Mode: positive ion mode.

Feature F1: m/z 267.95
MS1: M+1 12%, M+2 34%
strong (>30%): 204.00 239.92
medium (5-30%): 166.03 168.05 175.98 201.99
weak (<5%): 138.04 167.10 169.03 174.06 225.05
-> Reads as inorganic or metal-containing ion. A better scan would help confirm this. Estimated probability 0.78. Observed at 0.3 min. Energy setting: 35.

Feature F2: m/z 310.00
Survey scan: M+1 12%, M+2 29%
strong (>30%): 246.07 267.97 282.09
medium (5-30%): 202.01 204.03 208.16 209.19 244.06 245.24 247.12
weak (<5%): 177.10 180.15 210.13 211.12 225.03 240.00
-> Reads as inorganic or metal-containing ion. A better scan would help confirm this. Estimated probability 0.78. Observed at 0.3 min. Energy setting: 35.

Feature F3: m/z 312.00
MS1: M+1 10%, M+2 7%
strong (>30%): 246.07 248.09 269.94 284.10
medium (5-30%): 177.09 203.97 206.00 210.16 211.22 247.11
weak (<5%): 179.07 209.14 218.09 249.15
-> Reads as inorganic or metal-containing ion. A better scan would help confirm this. Estimated probability 0.78. Observed at 0.3 min. Energy setting: 35.

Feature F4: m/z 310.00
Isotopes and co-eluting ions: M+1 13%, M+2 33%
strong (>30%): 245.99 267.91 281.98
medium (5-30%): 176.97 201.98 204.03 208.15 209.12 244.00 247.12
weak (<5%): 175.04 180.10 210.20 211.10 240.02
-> Reads as inorganic or metal-containing ion. A better scan would help confirm this. Estimated probability 0.78. Observed at 0.4 min. Energy setting: 35.

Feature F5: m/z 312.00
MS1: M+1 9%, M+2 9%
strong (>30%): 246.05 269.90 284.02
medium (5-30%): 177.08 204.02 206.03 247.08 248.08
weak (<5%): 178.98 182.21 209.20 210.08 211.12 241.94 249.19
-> Reads as inorganic or metal-containing ion. A better scan would help confirm this. Estimated probability 0.78. Observed at 0.4 min. Energy setting: 35.

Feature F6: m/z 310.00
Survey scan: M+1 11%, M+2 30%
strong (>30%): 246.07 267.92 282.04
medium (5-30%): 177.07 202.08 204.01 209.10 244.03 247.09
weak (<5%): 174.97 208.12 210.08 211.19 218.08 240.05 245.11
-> Reads as inorganic or metal-containing ion. A better scan would help confirm this. Estimated probability 0.78. Observed at 0.4 min. Energy setting: 35.

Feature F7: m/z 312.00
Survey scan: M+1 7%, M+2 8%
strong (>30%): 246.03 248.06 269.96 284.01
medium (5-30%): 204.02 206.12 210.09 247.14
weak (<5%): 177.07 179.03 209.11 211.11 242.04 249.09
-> Reads as inorganic or metal-containing ion. A better scan would help confirm this. Estimated probability 0.78. Observed at 0.4 min. Energy setting: 35.

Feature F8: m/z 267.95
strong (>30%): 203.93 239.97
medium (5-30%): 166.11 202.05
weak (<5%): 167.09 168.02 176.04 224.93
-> Reads as inorganic or metal-containing ion. Estimated probability 0.80. Observed at 0.4 min. Energy setting: 35.

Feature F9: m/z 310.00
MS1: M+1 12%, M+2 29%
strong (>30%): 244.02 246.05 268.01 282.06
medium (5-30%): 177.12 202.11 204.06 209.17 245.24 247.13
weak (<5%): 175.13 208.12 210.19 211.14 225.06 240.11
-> Reads as inorganic or metal-containing ion. A better scan would help confirm this. Estimated probability 0.78. Observed at 0.4 min. Energy setting: 35.

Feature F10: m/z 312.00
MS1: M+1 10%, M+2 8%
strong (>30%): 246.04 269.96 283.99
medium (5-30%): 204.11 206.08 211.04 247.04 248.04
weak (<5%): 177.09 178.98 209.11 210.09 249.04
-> Reads as inorganic or metal-containing ion. A better scan would help confirm this. Estimated probability 0.78. Observed at 0.4 min. Energy setting: 35.

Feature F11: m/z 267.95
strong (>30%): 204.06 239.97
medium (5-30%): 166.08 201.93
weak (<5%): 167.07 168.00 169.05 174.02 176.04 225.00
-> Reads as inorganic or metal-containing ion. A better scan would help confirm this. Estimated probability 0.78. Observed at 0.4 min. Energy setting: 35.

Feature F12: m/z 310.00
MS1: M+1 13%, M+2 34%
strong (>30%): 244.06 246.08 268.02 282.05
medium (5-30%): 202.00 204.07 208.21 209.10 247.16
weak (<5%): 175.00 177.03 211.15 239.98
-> Reads as inorganic or metal-containing ion. A better scan would help confirm this. Estimated probability 0.78. Observed at 0.5 min. Energy setting: 35.

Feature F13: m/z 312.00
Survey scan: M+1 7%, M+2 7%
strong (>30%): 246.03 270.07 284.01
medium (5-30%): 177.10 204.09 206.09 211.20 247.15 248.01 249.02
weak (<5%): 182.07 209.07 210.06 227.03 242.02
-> Reads as inorganic or metal-containing ion. A better scan would help confirm this. Estimated probability 0.78. Observed at 0.5 min. Energy setting: 35.

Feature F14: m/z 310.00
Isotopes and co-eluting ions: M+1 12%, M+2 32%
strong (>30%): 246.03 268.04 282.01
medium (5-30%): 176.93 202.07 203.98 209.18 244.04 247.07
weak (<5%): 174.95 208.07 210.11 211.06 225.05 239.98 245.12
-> Reads as inorganic or metal-containing ion. A better scan would help confirm this. Estimated probability 0.78. Observed at 0.5 min. Energy setting: 35.

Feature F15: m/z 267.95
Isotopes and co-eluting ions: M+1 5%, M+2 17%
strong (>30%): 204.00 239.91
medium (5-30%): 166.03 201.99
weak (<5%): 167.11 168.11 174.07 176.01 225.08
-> Reads as inorganic or metal-containing ion. A better scan would help confirm this. Estimated probability 0.78. Observed at 0.5 min. Energy setting: 35.

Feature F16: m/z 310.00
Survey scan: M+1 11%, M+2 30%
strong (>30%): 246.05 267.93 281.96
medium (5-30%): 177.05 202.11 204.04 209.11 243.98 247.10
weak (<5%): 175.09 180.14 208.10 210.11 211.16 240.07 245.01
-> Reads as inorganic or metal-containing ion. A better scan would help confirm this. Estimated probability 0.78. Observed at 0.5 min. Energy setting: 35.

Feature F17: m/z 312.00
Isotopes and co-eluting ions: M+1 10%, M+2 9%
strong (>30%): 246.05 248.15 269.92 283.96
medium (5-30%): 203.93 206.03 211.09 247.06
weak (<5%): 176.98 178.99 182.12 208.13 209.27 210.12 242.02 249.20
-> Reads as inorganic or metal-containing ion. A better scan would help confirm this. Estimated probability 0.78. Observed at 0.5 min. Energy setting: 35.

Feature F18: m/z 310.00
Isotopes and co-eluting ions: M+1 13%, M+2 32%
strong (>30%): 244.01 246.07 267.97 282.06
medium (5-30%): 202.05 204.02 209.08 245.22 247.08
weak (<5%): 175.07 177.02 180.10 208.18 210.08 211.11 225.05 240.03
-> Reads as inorganic or metal-containing ion. A better scan would help confirm this. Estimated probability 0.78. Observed at 0.5 min. Energy setting: 35.

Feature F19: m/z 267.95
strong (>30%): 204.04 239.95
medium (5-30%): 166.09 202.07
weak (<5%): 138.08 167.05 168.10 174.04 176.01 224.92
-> Reads as inorganic or metal-containing ion. A better scan would help confirm this. Estimated probability 0.78. Observed at 0.5 min. Energy setting: 35.

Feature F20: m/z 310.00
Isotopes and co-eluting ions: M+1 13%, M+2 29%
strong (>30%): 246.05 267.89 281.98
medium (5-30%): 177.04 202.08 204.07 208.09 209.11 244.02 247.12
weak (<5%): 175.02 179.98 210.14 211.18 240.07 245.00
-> Reads as inorganic or metal-containing ion. A better scan would help confirm this. Estimated probability 0.78. Observed at 0.6 min. Energy setting: 35.

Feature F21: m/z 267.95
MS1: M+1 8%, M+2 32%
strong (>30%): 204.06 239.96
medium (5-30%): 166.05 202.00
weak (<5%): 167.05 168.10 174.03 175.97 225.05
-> Reads as inorganic or metal-containing ion. A better scan would help confirm this. Estimated probability 0.78. Observed at 0.6 min. Energy setting: 35.

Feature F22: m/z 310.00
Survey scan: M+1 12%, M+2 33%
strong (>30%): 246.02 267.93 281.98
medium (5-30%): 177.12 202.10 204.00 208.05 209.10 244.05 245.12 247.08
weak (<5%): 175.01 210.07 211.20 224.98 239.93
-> Reads as inorganic or metal-containing ion. A better scan would help confirm this. Estimated probability 0.78. Observed at 0.6 min. Energy setting: 35.

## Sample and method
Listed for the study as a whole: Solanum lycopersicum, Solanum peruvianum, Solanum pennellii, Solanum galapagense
Acquired on: LTQ-FT (Thermo Fisher Scientific)
Sample metadata: organism: Solanum lycopersicum; tissue: fruit; cultivar: Micro-Tom
Data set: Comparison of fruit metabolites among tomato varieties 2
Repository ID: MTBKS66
